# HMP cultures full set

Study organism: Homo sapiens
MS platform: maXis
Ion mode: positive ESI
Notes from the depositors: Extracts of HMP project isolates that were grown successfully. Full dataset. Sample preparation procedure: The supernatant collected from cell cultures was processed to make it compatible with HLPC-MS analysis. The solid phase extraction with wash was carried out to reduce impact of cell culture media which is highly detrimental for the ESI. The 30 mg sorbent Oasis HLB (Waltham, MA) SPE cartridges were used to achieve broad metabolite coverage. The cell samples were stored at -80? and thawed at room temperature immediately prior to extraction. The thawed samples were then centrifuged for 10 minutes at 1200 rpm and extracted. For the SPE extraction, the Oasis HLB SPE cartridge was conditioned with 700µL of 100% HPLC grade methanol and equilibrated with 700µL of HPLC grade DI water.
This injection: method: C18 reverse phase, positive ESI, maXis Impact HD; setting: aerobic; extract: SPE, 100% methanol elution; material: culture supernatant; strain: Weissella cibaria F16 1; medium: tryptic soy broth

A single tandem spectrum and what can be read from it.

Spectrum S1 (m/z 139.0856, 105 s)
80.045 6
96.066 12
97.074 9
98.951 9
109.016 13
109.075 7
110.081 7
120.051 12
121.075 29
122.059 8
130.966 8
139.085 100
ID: Composition C7H11N2O+; not identified further. This scan alone may not settle the call.
